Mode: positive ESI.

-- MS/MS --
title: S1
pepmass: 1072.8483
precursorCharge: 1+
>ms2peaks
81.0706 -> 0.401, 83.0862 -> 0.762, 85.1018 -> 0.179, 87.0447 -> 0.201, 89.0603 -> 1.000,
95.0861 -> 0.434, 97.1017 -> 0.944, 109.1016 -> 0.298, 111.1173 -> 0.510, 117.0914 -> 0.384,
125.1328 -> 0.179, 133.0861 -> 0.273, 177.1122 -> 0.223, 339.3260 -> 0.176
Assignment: Low-mass fragments fit 133.0861 C6H13O3+, 125.1328 C9H17+, 117.0914 C6H13O2+, 111.1173 C8H15+, 109.1016 C8H13+, 97.1017 C7H13+, 95.0861 C7H11+, 89.0603 C4H9O2+, 87.0447 C4H7O2+, 85.1018 C6H13+, 83.0862 C6H11+, 81.0706 C6H9+. RT 12.1 min.

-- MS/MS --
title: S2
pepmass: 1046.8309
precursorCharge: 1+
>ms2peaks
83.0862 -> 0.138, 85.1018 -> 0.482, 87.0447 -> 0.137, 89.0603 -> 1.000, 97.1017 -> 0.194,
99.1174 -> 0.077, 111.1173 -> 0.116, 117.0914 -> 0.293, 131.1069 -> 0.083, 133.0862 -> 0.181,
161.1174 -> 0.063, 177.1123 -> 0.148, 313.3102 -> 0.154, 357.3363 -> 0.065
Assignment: Low-mass fragments fit 133.0862 C6H13O3+, 131.1069 C7H15O2+, 117.0914 C6H13O2+, 111.1173 C8H15+, 99.1174 C7H15+, 97.1017 C7H13+, 89.0603 C4H9O2+, 87.0447 C4H7O2+, 85.1018 C6H13+, 83.0862 C6H11+. RT 12.2 min.

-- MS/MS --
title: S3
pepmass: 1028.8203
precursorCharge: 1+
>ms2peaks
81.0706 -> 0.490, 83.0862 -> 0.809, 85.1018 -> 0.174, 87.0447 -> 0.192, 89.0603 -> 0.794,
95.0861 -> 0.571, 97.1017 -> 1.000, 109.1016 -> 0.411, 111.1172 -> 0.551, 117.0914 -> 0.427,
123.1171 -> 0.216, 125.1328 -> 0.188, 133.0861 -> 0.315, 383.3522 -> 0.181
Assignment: Low-mass fragments fit 133.0861 C6H13O3+, 125.1328 C9H17+, 123.1171 C9H15+, 117.0914 C6H13O2+, 111.1172 C8H15+, 109.1016 C8H13+, 97.1017 C7H13+, 95.0861 C7H11+, 89.0603 C4H9O2+, 87.0447 C4H7O2+, 85.1018 C6H13+, 83.0862 C6H11+, 81.0706 C6H9+. RT 12.2 min.

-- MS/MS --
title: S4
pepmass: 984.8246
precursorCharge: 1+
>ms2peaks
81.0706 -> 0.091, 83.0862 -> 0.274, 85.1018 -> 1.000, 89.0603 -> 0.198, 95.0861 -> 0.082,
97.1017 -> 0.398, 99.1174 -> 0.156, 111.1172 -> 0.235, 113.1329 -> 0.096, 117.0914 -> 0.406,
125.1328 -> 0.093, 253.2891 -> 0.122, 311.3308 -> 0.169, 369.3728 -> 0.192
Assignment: Likely formula C54H110O13 ([M+NH4]+, ion C54H114NO13+). A better scan would help confirm this. RT 12.2 min.
Chance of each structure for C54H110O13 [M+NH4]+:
  CCCCCCCCCCCCCCCCCCOCC(C)OCC(C)OCC(C)OCC(C)OCC(C)OCC(C)OCC(C)OCC(C)OCC(C)OCC(C)OCC(C)OCC(C)O (in silico), p=0.11
  something else, p=0.89
Annotated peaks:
  81.0706 C6H9+
  83.0862 C6H11+
  85.1018 C6H13+
  95.0861 C7H11+
  97.1017 C7H13+
  99.1174 C7H15+
  111.1172 C8H15+
  113.1329 C8H17+
  117.0914 C6H13O2+
  125.1328 C9H17+
  253.2891 C18H37+
  311.3308 C21H43O+
  369.3728 C24H49O2+

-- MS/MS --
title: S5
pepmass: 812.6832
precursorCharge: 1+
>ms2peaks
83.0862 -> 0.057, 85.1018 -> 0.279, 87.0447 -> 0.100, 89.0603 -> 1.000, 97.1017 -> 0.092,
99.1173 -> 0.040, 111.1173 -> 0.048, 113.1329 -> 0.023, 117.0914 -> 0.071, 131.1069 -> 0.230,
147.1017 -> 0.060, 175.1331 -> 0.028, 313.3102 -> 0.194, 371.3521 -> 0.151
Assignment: Tentative composition C44H94NO11+. RT 12.2 min.
Annotated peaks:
  83.0862 C6H11+
  85.1018 C6H13+
  87.0447 C4H7O2+
  97.1017 C7H13+
  99.1173 C7H15+
  111.1173 C8H15+
  117.0914 C6H13O2+
  131.1069 C7H15O2+
  147.1017 C7H15O3+
  313.3102 C20H41O2+
  371.3521 C23H47O3+

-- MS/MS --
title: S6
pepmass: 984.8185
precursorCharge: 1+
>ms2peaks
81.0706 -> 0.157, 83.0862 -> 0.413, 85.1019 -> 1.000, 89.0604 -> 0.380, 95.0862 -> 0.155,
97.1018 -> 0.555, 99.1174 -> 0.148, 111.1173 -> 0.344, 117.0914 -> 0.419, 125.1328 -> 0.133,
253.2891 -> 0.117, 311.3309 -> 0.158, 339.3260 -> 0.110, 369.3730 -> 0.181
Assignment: Low-mass fragments fit 125.1328 C9H17+, 117.0914 C6H13O2+, 111.1173 C8H15+, 99.1174 C7H15+, 97.1018 C7H13+, 95.0862 C7H11+, 89.0604 C4H9O2+, 85.1019 C6H13+, 83.0862 C6H11+, 81.0706 C6H9+. RT 12.2 min.

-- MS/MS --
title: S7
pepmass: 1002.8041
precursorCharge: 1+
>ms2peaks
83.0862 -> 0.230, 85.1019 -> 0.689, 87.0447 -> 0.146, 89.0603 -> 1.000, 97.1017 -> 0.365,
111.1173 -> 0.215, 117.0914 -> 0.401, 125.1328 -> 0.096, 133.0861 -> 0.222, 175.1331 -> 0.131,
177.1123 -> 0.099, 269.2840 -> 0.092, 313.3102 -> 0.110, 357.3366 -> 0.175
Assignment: Tentative composition C53H112NO15+. RT 12.2 min.
Annotated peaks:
  83.0862 C6H11+
  85.1019 C6H13+
  87.0447 C4H7O2+
  97.1017 C7H13+
  111.1173 C8H15+
  117.0914 C6H13O2+
  125.1328 C9H17+
  175.1331 C9H19O3+
  269.2840 C18H37O+
  313.3102 C20H41O2+
  357.3366 C22H45O3+

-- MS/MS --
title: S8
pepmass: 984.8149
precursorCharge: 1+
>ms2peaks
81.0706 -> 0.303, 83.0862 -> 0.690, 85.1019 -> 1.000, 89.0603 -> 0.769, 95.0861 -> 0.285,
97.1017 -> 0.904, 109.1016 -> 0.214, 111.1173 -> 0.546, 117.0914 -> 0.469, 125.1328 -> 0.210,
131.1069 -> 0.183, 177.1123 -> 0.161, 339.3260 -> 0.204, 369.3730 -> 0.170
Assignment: Low-mass fragments fit 131.1069 C7H15O2+, 125.1328 C9H17+, 117.0914 C6H13O2+, 111.1173 C8H15+, 109.1016 C8H13+, 97.1017 C7H13+, 95.0861 C7H11+, 89.0603 C4H9O2+, 85.1019 C6H13+, 83.0862 C6H11+, 81.0706 C6H9+. RT 12.2 min.

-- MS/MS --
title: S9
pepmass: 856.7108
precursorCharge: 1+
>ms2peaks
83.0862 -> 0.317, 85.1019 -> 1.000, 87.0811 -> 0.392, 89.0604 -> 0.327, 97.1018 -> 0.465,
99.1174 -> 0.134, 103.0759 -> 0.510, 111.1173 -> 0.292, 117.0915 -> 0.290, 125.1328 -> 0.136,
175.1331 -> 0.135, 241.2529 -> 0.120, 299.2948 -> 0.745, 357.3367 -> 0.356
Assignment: Tentative composition C46H98NO12+. RT 12.2 min.
Annotated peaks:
  83.0862 C6H11+
  85.1019 C6H13+
  87.0811 C5H11O+
  97.1018 C7H13+
  99.1174 C7H15+
  103.0759 C5H11O2+
  111.1173 C8H15+
  117.0915 C6H13O2+
  125.1328 C9H17+
  175.1331 C9H19O3+
  241.2529 C16H33O+
  299.2948 C19H39O2+
  357.3367 C22H45O3+

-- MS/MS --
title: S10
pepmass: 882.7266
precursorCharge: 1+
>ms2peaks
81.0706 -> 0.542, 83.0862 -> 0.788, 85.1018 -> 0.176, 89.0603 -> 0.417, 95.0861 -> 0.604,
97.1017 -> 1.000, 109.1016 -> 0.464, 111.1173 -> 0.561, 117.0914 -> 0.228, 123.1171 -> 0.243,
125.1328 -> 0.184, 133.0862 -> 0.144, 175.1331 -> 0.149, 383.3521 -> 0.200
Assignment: Low-mass fragments fit 133.0862 C6H13O3+, 125.1328 C9H17+, 123.1171 C9H15+, 117.0914 C6H13O2+, 111.1173 C8H15+, 109.1016 C8H13+, 97.1017 C7H13+, 95.0861 C7H11+, 89.0603 C4H9O2+, 85.1018 C6H13+, 83.0862 C6H11+, 81.0706 C6H9+. RT 12.2 min.

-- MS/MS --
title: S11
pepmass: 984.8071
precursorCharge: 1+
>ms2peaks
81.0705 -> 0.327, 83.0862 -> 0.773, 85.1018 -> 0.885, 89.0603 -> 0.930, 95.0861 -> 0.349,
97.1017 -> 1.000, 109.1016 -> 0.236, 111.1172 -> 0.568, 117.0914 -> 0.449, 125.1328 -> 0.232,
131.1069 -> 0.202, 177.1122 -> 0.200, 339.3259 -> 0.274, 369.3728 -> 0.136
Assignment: Low-mass fragments fit 131.1069 C7H15O2+, 125.1328 C9H17+, 117.0914 C6H13O2+, 111.1172 C8H15+, 109.1016 C8H13+, 97.1017 C7H13+, 95.0861 C7H11+, 89.0603 C4H9O2+, 85.1018 C6H13+, 83.0862 C6H11+, 81.0705 C6H9+. RT 12.2 min.

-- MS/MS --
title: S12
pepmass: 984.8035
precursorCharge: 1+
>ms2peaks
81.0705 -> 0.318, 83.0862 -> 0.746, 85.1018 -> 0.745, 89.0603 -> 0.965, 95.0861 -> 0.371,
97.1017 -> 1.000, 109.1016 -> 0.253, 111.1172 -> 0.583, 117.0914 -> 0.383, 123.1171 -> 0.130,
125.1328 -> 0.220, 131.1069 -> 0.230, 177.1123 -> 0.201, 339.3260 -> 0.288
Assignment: Low-mass fragments fit 131.1069 C7H15O2+, 125.1328 C9H17+, 123.1171 C9H15+, 117.0914 C6H13O2+, 111.1172 C8H15+, 109.1016 C8H13+, 97.1017 C7H13+, 95.0861 C7H11+, 89.0603 C4H9O2+, 85.1018 C6H13+, 83.0862 C6H11+, 81.0705 C6H9+. RT 12.2 min.

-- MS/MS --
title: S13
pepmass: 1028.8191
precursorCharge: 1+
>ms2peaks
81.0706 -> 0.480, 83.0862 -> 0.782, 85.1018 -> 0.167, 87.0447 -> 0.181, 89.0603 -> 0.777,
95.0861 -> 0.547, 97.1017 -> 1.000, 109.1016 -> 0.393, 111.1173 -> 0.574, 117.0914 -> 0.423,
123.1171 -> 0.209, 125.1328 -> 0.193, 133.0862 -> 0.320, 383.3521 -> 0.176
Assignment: Low-mass fragments fit 133.0862 C6H13O3+, 125.1328 C9H17+, 123.1171 C9H15+, 117.0914 C6H13O2+, 111.1173 C8H15+, 109.1016 C8H13+, 97.1017 C7H13+, 95.0861 C7H11+, 89.0603 C4H9O2+, 87.0447 C4H7O2+, 85.1018 C6H13+, 83.0862 C6H11+, 81.0706 C6H9+. RT 12.3 min.

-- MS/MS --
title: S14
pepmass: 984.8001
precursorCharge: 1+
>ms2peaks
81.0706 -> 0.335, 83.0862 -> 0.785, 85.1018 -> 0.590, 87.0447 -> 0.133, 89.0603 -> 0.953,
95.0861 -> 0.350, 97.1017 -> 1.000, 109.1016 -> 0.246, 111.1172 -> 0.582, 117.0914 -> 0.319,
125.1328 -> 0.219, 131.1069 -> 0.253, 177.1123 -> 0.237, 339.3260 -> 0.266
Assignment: Low-mass fragments fit 131.1069 C7H15O2+, 125.1328 C9H17+, 117.0914 C6H13O2+, 111.1172 C8H15+, 109.1016 C8H13+, 97.1017 C7H13+, 95.0861 C7H11+, 89.0603 C4H9O2+, 87.0447 C4H7O2+, 85.1018 C6H13+, 83.0862 C6H11+, 81.0706 C6H9+. RT 12.3 min.

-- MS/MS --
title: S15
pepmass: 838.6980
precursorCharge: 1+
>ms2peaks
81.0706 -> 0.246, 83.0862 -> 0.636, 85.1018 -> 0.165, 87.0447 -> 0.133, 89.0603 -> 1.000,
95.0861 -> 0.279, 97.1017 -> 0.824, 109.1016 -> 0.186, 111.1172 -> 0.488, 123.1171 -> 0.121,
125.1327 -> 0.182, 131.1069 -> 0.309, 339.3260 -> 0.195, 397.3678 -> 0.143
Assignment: Low-mass fragments fit 131.1069 C7H15O2+, 125.1327 C9H17+, 123.1171 C9H15+, 111.1172 C8H15+, 109.1016 C8H13+, 97.1017 C7H13+, 95.0861 C7H11+, 89.0603 C4H9O2+, 87.0447 C4H7O2+, 85.1018 C6H13+, 83.0862 C6H11+, 81.0706 C6H9+. RT 12.3 min.

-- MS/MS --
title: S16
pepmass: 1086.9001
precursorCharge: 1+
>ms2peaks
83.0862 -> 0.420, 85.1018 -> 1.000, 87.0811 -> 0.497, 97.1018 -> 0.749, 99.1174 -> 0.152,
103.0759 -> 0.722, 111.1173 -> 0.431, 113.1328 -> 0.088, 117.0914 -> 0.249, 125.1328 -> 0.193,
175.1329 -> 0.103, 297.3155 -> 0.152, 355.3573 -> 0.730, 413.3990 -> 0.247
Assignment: Low-mass fragments fit 125.1328 C9H17+, 117.0914 C6H13O2+, 113.1328 C8H17+, 111.1173 C8H15+, 103.0759 C5H11O2+, 99.1174 C7H15+, 97.1018 C7H13+, 87.0811 C5H11O+, 85.1018 C6H13+, 83.0862 C6H11+. RT 12.3 min.

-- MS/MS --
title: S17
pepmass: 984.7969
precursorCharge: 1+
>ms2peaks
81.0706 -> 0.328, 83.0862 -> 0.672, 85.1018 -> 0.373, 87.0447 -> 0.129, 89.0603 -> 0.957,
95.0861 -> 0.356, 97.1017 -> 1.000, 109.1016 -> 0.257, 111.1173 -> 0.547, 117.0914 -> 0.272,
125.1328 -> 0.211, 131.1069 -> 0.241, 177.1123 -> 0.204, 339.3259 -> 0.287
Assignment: Tentative composition C53H110NO14+. Another ion of the same compound would help confirm this. RT 12.3 min.
Annotated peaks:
  81.0706 C6H9+
  83.0862 C6H11+
  85.1018 C6H13+
  87.0447 C4H7O2+
  95.0861 C7H11+
  97.1017 C7H13+
  109.1016 C8H13+
  111.1173 C8H15+
  117.0914 C6H13O2+
  125.1328 C9H17+
  131.1069 C7H15O2+
  339.3259 C22H43O2+

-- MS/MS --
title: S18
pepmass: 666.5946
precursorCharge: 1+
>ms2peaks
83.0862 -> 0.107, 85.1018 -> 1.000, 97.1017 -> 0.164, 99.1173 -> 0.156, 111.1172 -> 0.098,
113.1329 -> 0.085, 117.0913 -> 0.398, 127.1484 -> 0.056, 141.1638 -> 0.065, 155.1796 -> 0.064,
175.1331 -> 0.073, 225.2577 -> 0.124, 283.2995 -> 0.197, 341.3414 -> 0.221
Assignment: Low-mass fragments fit 155.1796 C11H23+, 141.1638 C10H21+, 127.1484 C9H19+, 117.0913 C6H13O2+, 113.1329 C8H17+, 111.1172 C8H15+, 99.1173 C7H15+, 97.1017 C7H13+, 85.1018 C6H13+, 83.0862 C6H11+. Candidate ion formulas, none certain: C41H81NO3P+ (score 0.15, explains 97%). RT 12.3 min.

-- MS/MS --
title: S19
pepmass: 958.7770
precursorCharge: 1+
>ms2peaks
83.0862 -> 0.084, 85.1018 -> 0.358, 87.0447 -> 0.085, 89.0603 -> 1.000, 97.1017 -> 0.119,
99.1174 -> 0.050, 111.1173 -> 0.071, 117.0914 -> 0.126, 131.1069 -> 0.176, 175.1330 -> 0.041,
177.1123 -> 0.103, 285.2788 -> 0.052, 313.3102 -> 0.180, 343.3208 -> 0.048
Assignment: Likely formula C51H104O14 ([M+NH4]+, ion C51H108NO14+). RT 12.3 min.
Annotated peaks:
  83.0862 C6H11+
  85.1018 C6H13+
  87.0447 C4H7O2+
  97.1017 C7H13+
  99.1174 C7H15+
  111.1173 C8H15+
  117.0914 C6H13O2+
  131.1069 C7H15O2+
  175.1330 C9H19O3+
  285.2788 C18H37O2+
  313.3102 C20H41O2+
  343.3208 C21H43O3+

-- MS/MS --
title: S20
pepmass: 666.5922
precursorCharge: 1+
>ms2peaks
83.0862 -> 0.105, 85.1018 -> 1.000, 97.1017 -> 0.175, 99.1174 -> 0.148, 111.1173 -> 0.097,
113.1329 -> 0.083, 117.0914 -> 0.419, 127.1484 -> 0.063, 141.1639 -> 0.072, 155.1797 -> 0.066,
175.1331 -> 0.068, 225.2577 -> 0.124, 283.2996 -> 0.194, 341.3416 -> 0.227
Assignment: Low-mass fragments fit 155.1797 C11H23+, 141.1639 C10H21+, 127.1484 C9H19+, 117.0914 C6H13O2+, 113.1329 C8H17+, 111.1173 C8H15+, 99.1174 C7H15+, 97.1017 C7H13+, 85.1018 C6H13+, 83.0862 C6H11+. RT 12.4 min.

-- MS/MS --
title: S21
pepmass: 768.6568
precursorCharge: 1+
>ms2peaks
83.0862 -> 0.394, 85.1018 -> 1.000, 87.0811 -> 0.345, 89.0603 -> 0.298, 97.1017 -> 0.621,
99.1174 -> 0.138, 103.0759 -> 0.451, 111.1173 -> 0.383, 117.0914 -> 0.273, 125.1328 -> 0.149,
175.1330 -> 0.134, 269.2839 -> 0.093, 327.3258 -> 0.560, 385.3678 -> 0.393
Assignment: Likely formula C42H86O10 ([M+NH4]+, ion C42H90NO10+). Likely class: Organooxygen compounds. RT 12.4 min.
Chance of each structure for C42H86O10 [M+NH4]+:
  CCCCCCCCCCCCCCCCOCCOCC(C)OCC(C)OCC(C)OCC(C)OCC(C)OCC(C)OCC(C)OCC(C)O (in silico), p=0.13
  something else, p=0.87
Annotated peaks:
  83.0862 C6H11+
  85.1018 C6H13+
  87.0811 C5H11O+
  97.1017 C7H13+
  99.1174 C7H15+
  103.0759 C5H11O2+
  111.1173 C8H15+
  117.0914 C6H13O2+
  125.1328 C9H17+
  175.1330 C9H19O3+
  269.2839 C18H37O+
  327.3258 C21H43O2+
  385.3678 C24H49O3+

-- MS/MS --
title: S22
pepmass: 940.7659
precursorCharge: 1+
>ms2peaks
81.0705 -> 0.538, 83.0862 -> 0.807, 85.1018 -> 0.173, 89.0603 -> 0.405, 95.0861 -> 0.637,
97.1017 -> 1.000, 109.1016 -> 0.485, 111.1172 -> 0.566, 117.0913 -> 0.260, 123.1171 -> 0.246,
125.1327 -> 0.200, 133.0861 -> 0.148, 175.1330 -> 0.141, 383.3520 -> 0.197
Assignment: Tentative composition C51H106NO13+. Another ion of the same compound would help confirm this. RT 12.4 min.
Annotated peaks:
  81.0705 C6H9+
  83.0862 C6H11+
  85.1018 C6H13+
  95.0861 C7H11+
  97.1017 C7H13+
  109.1016 C8H13+
  111.1172 C8H15+
  117.0913 C6H13O2+
  123.1171 C9H15+
  125.1327 C9H17+
  175.1330 C9H19O3+
  383.3520 C24H47O3+

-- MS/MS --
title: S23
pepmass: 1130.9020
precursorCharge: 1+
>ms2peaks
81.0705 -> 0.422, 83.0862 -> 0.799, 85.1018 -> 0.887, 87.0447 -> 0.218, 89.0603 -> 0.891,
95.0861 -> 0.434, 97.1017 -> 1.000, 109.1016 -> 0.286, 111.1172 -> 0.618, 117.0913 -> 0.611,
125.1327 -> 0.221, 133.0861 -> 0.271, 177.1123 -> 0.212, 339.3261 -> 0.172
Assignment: Low-mass fragments fit 133.0861 C6H13O3+, 125.1327 C9H17+, 117.0913 C6H13O2+, 111.1172 C8H15+, 109.1016 C8H13+, 97.1017 C7H13+, 95.0861 C7H11+, 89.0603 C4H9O2+, 87.0447 C4H7O2+, 85.1018 C6H13+, 83.0862 C6H11+, 81.0705 C6H9+. RT 12.4 min.

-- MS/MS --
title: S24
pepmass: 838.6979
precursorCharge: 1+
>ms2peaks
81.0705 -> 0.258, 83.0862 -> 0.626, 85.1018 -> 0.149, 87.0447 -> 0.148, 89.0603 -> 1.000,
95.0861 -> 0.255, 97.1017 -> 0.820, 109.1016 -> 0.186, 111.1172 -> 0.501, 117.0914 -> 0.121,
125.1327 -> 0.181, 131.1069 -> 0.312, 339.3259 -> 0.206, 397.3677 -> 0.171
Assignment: Low-mass fragments fit 131.1069 C7H15O2+, 125.1327 C9H17+, 117.0914 C6H13O2+, 111.1172 C8H15+, 109.1016 C8H13+, 97.1017 C7H13+, 95.0861 C7H11+, 89.0603 C4H9O2+, 87.0447 C4H7O2+, 85.1018 C6H13+, 83.0862 C6H11+, 81.0705 C6H9+. RT 12.4 min.

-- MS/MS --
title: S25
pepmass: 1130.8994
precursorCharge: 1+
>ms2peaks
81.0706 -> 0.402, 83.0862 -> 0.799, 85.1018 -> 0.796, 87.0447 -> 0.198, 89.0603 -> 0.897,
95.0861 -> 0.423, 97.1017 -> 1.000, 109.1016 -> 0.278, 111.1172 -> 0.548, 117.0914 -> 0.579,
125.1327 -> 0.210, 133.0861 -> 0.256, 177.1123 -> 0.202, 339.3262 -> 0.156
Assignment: Low-mass fragments fit 133.0861 C6H13O3+, 125.1327 C9H17+, 117.0914 C6H13O2+, 111.1172 C8H15+, 109.1016 C8H13+, 97.1017 C7H13+, 95.0861 C7H11+, 89.0603 C4H9O2+, 87.0447 C4H7O2+, 85.1018 C6H13+, 83.0862 C6H11+, 81.0706 C6H9+. RT 12.4 min.

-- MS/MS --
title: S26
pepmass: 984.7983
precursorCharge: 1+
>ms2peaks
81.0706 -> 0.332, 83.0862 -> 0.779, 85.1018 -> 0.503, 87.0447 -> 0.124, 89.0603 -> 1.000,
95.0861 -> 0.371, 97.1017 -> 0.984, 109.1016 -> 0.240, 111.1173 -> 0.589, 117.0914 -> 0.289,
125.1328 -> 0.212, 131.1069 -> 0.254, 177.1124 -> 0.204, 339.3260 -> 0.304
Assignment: Low-mass fragments fit 131.1069 C7H15O2+, 125.1328 C9H17+, 117.0914 C6H13O2+, 111.1173 C8H15+, 109.1016 C8H13+, 97.1017 C7H13+, 95.0861 C7H11+, 89.0603 C4H9O2+, 87.0447 C4H7O2+, 85.1018 C6H13+, 83.0862 C6H11+, 81.0706 C6H9+. RT 12.4 min.

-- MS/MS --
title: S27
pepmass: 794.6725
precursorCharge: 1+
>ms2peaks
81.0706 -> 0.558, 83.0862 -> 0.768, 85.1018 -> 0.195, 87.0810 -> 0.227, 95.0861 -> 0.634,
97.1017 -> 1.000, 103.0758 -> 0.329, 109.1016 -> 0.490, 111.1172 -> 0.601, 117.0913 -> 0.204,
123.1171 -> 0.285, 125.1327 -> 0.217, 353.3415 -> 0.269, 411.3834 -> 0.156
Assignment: Low-mass fragments fit 125.1327 C9H17+, 123.1171 C9H15+, 117.0913 C6H13O2+, 111.1172 C8H15+, 109.1016 C8H13+, 103.0758 C5H11O2+, 97.1017 C7H13+, 95.0861 C7H11+, 87.0810 C5H11O+, 85.1018 C6H13+, 83.0862 C6H11+, 81.0706 C6H9+. RT 12.4 min.

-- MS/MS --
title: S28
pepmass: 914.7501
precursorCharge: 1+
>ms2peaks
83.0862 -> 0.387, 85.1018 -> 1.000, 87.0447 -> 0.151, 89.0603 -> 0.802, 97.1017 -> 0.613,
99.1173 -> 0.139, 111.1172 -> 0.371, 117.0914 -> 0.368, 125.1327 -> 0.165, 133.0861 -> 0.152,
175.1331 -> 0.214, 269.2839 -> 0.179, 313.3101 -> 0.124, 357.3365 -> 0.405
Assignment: Likely formula C49H100O13 ([M+NH4]+, ion C49H104NO13+). RT 12.4 min.
Annotated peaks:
  83.0862 C6H11+
  85.1018 C6H13+
  87.0447 C4H7O2+
  97.1017 C7H13+
  99.1173 C7H15+
  111.1172 C8H15+
  117.0914 C6H13O2+
  125.1327 C9H17+
  175.1331 C9H19O3+
  269.2839 C18H37O+
  313.3101 C20H41O2+
  357.3365 C22H45O3+

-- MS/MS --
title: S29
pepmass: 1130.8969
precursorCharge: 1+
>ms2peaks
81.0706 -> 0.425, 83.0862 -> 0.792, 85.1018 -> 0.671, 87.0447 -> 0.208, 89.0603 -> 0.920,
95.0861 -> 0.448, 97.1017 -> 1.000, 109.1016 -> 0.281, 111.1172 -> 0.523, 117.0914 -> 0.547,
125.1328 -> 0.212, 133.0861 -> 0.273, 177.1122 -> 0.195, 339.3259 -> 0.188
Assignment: Low-mass fragments fit 133.0861 C6H13O3+, 125.1328 C9H17+, 117.0914 C6H13O2+, 111.1172 C8H15+, 109.1016 C8H13+, 97.1017 C7H13+, 95.0861 C7H11+, 89.0603 C4H9O2+, 87.0447 C4H7O2+, 85.1018 C6H13+, 83.0862 C6H11+, 81.0706 C6H9+. RT 12.4 min.

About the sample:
Organism: Mus musculus
Acquired on: Q Exactive
Study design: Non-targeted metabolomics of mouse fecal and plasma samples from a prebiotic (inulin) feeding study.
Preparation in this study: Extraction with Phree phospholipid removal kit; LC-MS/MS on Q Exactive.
Extract: Phree phospholipid removal kit
Material: feces
Treatment: inulin prebiotic
Study: Plasma and Fecal Samples
Keywords: metabolomics, plasma
MassIVE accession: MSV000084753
